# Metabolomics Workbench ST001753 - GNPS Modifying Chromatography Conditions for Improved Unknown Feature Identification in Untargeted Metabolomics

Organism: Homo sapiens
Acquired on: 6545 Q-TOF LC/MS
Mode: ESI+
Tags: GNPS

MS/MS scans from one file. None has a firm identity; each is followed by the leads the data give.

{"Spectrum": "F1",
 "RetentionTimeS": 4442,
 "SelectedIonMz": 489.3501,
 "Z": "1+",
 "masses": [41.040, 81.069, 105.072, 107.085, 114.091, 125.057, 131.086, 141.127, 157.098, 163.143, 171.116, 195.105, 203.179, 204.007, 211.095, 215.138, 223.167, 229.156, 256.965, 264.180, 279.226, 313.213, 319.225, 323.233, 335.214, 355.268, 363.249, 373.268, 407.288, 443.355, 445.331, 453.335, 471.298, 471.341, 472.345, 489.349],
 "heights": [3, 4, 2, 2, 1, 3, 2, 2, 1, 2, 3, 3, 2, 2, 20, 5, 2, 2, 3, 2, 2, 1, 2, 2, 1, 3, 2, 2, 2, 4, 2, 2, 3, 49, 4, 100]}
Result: By mass alone: 171.116 C13H15+, 81.069 C6H9+. No confident formula. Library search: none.

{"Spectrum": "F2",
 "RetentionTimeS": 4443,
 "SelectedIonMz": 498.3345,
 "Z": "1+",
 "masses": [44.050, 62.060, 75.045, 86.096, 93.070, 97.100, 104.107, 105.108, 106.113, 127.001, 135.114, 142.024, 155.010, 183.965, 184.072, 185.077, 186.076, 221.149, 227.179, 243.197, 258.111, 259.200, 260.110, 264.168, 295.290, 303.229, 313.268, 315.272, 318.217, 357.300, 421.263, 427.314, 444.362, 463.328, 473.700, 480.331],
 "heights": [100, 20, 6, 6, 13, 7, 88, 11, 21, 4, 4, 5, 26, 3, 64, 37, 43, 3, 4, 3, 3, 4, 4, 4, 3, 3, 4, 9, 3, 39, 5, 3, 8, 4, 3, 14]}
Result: By mass alone: 104.107 C5H14NO+, 93.070 C7H9+, 86.096 C5H12N+, 62.060 C2H8NO+. Often a marker: 104.107 (choline); isomers are possible. No confident formula. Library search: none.

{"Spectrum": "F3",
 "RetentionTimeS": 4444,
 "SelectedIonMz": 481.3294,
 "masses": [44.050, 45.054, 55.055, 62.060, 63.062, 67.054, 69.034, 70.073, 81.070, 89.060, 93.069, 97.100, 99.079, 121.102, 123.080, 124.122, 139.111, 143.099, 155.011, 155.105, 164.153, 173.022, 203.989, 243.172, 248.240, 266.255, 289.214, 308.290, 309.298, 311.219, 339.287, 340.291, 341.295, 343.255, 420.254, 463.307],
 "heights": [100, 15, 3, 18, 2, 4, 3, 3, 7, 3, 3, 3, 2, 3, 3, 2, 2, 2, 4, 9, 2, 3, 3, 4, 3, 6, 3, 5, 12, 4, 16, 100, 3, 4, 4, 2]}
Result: By mass alone: 81.070 C6H9+, 62.060 C2H8NO+. No confident formula. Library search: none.

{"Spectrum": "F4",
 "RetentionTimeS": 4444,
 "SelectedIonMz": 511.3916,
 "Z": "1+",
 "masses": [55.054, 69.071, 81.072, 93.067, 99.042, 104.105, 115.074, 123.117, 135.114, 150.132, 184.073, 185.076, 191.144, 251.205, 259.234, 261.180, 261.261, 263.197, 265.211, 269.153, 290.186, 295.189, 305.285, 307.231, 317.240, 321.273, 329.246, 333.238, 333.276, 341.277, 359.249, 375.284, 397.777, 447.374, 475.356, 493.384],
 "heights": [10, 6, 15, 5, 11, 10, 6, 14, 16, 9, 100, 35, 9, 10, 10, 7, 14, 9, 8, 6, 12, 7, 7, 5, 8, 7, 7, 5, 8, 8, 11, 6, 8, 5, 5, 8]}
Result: By mass alone: 123.117 C9H15+, 55.054 C4H7+. No confident formula. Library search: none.

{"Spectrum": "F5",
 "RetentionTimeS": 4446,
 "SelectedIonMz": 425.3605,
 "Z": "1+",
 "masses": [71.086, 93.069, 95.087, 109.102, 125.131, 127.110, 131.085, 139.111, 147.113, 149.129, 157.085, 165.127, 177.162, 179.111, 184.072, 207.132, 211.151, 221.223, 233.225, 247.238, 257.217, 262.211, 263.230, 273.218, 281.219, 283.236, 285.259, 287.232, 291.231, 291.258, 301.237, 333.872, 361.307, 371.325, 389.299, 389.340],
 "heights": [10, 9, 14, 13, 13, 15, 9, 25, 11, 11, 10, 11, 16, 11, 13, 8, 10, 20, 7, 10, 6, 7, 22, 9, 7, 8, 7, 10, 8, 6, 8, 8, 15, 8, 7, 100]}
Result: By mass alone: 165.127 C11H17O+, 131.085 C10H11+. No confident formula. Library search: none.

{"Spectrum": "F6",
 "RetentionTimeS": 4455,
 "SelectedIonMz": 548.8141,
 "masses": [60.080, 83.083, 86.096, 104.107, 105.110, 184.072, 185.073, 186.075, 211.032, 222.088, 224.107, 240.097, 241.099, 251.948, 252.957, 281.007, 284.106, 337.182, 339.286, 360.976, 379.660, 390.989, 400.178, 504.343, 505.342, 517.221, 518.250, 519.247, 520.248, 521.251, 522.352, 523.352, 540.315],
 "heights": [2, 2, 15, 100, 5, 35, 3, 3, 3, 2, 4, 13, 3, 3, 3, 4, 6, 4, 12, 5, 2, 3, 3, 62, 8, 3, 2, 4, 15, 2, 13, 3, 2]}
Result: By mass alone: 104.107 C5H14NO+, 86.096 C5H12N+. Often a marker: 104.107 (choline); isomers are possible. No confident formula. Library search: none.

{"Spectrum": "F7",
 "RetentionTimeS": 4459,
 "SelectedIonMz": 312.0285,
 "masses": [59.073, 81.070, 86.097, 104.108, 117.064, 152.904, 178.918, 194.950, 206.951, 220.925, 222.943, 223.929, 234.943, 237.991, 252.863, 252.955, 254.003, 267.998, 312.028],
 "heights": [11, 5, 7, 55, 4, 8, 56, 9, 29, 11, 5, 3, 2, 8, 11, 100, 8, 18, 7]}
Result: Precursor loses C3H9N to 252.955. By mass alone: 81.070 C6H9+. No confident formula. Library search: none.

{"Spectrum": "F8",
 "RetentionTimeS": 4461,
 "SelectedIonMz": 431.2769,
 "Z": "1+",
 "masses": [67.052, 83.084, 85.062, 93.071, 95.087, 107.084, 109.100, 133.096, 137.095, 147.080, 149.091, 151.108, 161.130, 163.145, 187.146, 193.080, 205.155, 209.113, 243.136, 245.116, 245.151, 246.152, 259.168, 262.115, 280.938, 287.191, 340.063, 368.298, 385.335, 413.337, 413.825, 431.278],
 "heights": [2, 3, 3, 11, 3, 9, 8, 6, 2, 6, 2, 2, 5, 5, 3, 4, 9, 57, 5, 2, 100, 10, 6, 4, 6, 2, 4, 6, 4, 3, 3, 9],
 "annotation": ["", "", "", "", "", "", "", "", "", "C10H11O+", "", "", "", "", "", "", "", "", "C14H20NaO2+", "", "C14H22NaO2+", "", "C17H23O2+", "", "", "", "", "", "", "", "", "C24H40NaO5+ precursor"]}
Result: Best ion formula, uncertain: C24H40NaO5+. Estimated probability 0.84.

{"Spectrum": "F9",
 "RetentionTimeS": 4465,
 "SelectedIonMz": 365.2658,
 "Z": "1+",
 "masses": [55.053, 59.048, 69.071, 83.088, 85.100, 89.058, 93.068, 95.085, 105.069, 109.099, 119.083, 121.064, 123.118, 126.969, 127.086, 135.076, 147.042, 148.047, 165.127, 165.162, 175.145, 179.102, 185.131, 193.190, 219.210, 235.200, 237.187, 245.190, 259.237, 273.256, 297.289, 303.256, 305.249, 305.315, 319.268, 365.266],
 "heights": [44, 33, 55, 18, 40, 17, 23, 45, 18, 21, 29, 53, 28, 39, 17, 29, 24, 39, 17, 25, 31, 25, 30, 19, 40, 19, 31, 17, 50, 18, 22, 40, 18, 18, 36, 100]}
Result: By mass alone: 165.127 C11H17O+, 95.085 C7H11+. No confident formula. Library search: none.

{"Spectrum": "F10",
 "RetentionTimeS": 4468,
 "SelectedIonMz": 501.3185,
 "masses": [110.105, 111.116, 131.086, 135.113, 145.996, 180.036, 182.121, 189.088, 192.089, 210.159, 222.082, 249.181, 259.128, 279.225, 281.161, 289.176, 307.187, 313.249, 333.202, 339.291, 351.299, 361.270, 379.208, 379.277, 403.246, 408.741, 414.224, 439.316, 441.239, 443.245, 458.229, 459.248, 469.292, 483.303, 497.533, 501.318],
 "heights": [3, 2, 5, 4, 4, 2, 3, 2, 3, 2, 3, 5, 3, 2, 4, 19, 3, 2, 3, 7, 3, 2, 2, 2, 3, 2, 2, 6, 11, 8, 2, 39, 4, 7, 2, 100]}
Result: Precursor loses CH4O to 469.292. By mass alone: 131.086 C10H11+. No confident formula. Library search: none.

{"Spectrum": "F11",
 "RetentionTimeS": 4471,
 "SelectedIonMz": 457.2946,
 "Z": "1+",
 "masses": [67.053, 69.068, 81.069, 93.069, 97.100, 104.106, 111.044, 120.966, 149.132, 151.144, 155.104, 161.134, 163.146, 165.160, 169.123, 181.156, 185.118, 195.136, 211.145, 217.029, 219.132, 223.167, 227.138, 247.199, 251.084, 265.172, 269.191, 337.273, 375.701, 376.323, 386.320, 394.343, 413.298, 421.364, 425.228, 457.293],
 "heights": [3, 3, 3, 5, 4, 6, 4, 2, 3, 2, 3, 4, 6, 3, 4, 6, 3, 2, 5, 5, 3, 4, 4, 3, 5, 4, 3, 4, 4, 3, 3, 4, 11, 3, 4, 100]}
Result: Best ion formula, uncertain: C28H41O5+.

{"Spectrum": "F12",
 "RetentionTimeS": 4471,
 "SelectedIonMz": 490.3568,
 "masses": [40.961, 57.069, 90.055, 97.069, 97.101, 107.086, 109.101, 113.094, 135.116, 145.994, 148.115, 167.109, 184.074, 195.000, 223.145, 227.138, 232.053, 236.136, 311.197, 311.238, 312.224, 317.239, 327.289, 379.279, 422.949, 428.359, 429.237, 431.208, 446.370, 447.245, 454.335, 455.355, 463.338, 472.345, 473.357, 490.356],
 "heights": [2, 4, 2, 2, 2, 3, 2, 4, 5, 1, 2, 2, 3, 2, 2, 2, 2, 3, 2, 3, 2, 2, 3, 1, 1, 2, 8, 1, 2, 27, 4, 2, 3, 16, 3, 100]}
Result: Precursor loses H2O to 472.345, 2 H2O to 454.335. By mass alone: 109.101 C8H13+, 97.101 C7H13+. No confident formula. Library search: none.

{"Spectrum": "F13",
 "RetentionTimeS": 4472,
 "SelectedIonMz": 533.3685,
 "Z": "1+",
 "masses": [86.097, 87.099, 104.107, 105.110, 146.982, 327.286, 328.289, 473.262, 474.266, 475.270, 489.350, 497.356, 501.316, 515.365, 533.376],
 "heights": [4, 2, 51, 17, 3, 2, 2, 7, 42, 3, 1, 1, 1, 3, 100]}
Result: By mass alone: 104.107 C5H14NO+, 86.097 C5H12N+. Often a marker: 104.107 (choline); isomers are possible. No confident formula. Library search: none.

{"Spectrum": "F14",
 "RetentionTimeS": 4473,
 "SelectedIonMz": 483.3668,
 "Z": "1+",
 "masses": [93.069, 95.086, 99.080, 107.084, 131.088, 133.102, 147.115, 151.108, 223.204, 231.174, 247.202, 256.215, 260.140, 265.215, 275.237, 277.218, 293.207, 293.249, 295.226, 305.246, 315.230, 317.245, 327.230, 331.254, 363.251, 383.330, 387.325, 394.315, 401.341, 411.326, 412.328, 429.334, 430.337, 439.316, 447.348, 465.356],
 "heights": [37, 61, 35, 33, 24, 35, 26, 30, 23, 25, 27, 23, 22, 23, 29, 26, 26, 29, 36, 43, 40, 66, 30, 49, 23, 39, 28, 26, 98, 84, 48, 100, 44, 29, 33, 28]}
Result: Precursor loses H2O to 465.356, 3 H2O to 429.334. By mass alone: 99.080 C6H11O+, 93.069 C7H9+. No confident formula. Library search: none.

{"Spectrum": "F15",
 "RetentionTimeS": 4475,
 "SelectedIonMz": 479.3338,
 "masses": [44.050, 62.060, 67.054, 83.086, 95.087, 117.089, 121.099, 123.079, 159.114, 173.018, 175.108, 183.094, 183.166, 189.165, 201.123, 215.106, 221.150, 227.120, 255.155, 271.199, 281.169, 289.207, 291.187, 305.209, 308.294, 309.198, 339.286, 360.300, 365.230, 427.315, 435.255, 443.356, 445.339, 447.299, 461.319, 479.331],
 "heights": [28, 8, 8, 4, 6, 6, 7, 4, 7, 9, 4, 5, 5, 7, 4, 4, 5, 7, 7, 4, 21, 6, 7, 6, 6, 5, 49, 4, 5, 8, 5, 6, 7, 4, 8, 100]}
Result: Precursor loses HCl to 443.356. By mass alone: 67.054 C5H7+, 62.060 C2H8NO+. No confident formula. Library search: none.

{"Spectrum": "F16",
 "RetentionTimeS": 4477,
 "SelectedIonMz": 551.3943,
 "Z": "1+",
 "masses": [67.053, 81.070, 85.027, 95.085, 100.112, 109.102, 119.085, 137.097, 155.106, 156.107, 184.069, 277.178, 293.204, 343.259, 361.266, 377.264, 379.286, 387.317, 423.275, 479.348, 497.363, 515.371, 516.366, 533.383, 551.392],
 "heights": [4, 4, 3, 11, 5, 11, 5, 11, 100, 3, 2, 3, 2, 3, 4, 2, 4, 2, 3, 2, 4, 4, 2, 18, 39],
 "annotation": ["", "", "", "C7H11+", "", "C8H13+", "C9H11+", "", "C9H15O2+", "", "", "", "", "", "", "", "", "", "", "", "C32H49O4+ (loss of 3 H2O)", "C32H51O5+ (loss of 2 H2O)", "", "C32H53O6+ (loss of H2O)", "C32H55O7+ precursor"]}
Result: Best ion formula, uncertain: C32H55O7+. Estimated probability 0.66.
